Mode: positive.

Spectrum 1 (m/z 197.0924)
strong (>30%): 87.044 [C4H7O2+] 131.070 [C6H11O3+ (C3H2N2 lost)] 151.039 [C8H7O3+ (CH6N2 lost)] 171.088 179.082 [C9H11N2O2+ (H2O lost)] 197.092 [C9H13N2O3+ (precursor)]
medium (5-30%): 70.065 [C4H8N+] 72.081 [C4H10N+] 74.097 81.034 [C5H5O+] 85.028 [C4H5O2+] 96.044 [C5H6NO+] 97.076 [C5H9N2+] 106.992 120.068 [C7H8N2+•] 121.076 [C7H9N2+ (C2H4O3 lost)] 125.003 126.055 [C6H8NO2+ (C3H5NO lost)] 127.039 [C6H7O3+ (C3H6N2 lost)] 131.055 131.060 [C8H7N2+ (CH6O3 lost)] 133.076 137.060 [C8H9O2+ (CH4N2O lost)] 137.071 [C7H9N2O+ (C2H4O2 lost)] 149.071 [C8H9N2O+ (CH4O2 lost)] 151.087 [C8H11N2O+ (CH2O2 lost)] 152.070 [C8H10NO2+ (CH3NO lost)] 156.064 158.003 161.071 [C9H9N2O+ (2 H2O lost)] 163.086 174.985 178.086 180.065 [C9H10NO3+ (NH3 lost)] 181.013 181.097
-> Likely formula C9H12N2O3 ([M+H]+, ion C9H13N2O3+). This scan alone may not settle the call. Retention time: 0.5 min.
Candidates, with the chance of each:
  14% O=C(O)CCC(=O)c1cccnc1 as [M+NH4]+
  5% 2-(hydroxymethyl)-5-pyrimidin-2-yloxolan-3-ol, OCC1OC(c2ncccn2)CC1O as [M+H]+
  81% something else

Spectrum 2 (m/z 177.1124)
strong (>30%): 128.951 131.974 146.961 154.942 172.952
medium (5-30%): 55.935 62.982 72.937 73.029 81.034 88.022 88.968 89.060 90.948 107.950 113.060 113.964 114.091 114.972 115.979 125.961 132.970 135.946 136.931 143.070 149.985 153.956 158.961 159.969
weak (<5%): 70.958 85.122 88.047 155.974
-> Likely formula C8H16O4 ([M+H]+, ion C8H17O4+). Some main peaks are unassigned, so the spectrum may be mixed. Retention time: 0.6 min.

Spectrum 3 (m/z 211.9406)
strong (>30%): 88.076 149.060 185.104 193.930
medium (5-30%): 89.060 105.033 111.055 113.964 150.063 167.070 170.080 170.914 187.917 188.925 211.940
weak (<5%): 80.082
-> Neutral losses: H2O to 193.930, H3PO4 to 113.964. Formula: undetermined. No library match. Retention time: 0.7 min.

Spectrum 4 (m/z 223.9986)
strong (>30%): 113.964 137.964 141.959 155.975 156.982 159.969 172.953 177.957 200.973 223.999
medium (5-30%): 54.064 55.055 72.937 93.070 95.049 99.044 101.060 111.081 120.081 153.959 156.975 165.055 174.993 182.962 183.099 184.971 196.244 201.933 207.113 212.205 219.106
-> Reads as inorganic or metal-containing ion. Retention time: 1.0 min.

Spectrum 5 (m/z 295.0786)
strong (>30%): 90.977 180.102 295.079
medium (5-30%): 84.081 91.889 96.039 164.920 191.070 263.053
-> Neutral losses: CH4O to 263.053. By mass alone: 84.081 C5H10N+. Formula: undetermined. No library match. Retention time: 2.4 min.

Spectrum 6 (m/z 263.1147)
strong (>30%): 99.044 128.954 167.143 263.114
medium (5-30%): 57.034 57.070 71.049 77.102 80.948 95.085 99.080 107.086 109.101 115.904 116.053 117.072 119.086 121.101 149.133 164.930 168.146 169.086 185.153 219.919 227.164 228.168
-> By mass alone: 121.101 C9H13+, 119.086 C9H11+, 109.101 C8H13+, 107.086 C8H11+, 99.080 C6H11O+, 99.044 C5H7O2+, 95.085 C7H11+, 71.049 C4H7O+, 57.070 C4H9+. Formula: undetermined. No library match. Retention time: 4.0 min.

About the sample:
Species: Homo sapiens
MS platform: Q Exactive
Material: stool
Clinical group: schizophrenia
Method: positive mode, Q Exactive
Data set: Schizophrenia and aging study
